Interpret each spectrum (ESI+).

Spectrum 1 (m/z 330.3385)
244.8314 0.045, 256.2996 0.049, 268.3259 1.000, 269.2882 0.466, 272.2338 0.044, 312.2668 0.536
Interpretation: Tentative composition C20H44NO2+. Some main peaks are unassigned, so the spectrum may be mixed. It comes off at 11.4 min.

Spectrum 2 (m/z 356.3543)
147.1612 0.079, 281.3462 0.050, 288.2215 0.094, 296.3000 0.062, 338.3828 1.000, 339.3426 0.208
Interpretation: The ion is C22H46NO2+. Some main peaks are unassigned, so the spectrum may be mixed. It comes off at 11.3 min.

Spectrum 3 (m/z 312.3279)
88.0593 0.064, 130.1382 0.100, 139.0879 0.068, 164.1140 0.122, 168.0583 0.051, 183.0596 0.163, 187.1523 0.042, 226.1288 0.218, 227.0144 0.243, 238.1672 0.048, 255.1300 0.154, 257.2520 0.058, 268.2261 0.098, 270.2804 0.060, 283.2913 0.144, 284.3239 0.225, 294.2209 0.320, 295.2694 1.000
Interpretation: Tentative composition C20H42NO+. A better scan would help confirm this. Some main peaks are unassigned, so the spectrum may be mixed. It comes off at 11.3 min.

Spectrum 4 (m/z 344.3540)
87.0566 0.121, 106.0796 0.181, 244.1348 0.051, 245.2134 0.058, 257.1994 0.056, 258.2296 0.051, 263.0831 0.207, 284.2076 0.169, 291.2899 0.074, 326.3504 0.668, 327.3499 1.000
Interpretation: Tentative composition C21H46NO2+. Some main peaks are unassigned, so the spectrum may be mixed. It comes off at 10.9 min.

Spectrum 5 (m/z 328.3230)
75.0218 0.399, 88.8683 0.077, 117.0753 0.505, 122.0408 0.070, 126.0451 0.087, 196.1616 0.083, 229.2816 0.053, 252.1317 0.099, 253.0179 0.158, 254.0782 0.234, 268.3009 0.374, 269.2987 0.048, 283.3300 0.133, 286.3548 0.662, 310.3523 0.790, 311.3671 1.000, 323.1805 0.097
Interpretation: The ion is C20H42NO2+. Some main peaks are unassigned, so the spectrum may be mixed. It comes off at 11.4 min.

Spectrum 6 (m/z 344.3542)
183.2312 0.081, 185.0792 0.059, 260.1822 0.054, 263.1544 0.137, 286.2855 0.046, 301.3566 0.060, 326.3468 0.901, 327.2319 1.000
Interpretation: The ion is C21H46NO2+. A better scan would help confirm this. Some main peaks are unassigned, so the spectrum may be mixed. It comes off at 11.4 min.

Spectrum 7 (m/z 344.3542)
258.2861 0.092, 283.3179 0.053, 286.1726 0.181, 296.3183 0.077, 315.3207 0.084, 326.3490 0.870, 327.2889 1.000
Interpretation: The ion is C21H46NO2+. A better scan would help confirm this. Some main peaks are unassigned, so the spectrum may be mixed. It comes off at 11.2 min.

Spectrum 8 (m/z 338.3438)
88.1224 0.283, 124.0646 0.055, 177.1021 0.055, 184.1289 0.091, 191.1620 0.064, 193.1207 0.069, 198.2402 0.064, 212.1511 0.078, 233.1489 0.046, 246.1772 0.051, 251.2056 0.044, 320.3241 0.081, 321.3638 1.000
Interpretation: Tentative composition C22H44NO+. A better scan would help confirm this. Some main peaks are unassigned, so the spectrum may be mixed. It comes off at 11.4 min.

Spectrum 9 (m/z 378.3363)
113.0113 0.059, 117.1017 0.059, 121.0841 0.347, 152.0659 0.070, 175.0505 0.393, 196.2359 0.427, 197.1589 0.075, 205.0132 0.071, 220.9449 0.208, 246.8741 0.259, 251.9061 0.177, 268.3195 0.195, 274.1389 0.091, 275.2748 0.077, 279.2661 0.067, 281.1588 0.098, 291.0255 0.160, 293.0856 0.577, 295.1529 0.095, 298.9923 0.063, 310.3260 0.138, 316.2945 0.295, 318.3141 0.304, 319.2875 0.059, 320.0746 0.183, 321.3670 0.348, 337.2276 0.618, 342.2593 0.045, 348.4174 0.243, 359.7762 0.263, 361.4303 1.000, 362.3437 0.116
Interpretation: The ion is C22H45NNaO2+. Another ion of the same compound would help confirm this. Some main peaks are unassigned, so the spectrum may be mixed. It comes off at 11.0 min.

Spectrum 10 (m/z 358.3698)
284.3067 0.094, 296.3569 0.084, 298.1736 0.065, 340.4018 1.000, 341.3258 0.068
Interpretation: Tentative composition C22H48NO2+. It comes off at 11.3 min.

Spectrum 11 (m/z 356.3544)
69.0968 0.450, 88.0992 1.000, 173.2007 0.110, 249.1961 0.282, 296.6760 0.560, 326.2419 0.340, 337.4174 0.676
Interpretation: The ion is C22H46NO2+. Some main peaks are unassigned, so the spectrum may be mixed. It comes off at 11.1 min.

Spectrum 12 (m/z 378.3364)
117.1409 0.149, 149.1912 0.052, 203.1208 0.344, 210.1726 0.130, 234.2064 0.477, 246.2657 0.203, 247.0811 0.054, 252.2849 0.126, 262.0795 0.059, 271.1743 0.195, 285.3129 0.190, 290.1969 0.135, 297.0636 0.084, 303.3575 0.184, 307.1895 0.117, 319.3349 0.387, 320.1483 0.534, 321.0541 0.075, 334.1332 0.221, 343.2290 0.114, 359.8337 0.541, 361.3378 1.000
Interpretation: The ion is C22H45NNaO2+. Another ion of the same compound would help confirm this. Some main peaks are unassigned, so the spectrum may be mixed. It comes off at 11.3 min.

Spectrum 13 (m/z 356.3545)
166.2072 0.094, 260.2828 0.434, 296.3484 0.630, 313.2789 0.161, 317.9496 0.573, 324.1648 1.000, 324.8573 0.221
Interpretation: Tentative composition C22H46NO2+. Some main peaks are unassigned, so the spectrum may be mixed. It comes off at 11.0 min.

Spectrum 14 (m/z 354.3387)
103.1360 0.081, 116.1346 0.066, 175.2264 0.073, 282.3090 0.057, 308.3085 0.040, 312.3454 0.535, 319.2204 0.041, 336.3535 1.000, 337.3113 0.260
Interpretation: Tentative composition C22H44NO2+. Some main peaks are unassigned, so the spectrum may be mixed. It comes off at 11.3 min.

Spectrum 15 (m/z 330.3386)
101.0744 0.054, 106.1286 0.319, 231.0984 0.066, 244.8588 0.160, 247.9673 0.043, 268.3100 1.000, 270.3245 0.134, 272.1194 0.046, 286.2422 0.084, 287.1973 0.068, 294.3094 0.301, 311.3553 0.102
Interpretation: The ion is C20H44NO2+. Some main peaks are unassigned, so the spectrum may be mixed. It comes off at 11.1 min.

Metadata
Sample origin: Homo sapiens
Acquired on: LTQ Orbitrap Velos
Material: cells
Treatment: viral protein orf7b plasmid
Time: 48 h
Strain: HEK293T
Title: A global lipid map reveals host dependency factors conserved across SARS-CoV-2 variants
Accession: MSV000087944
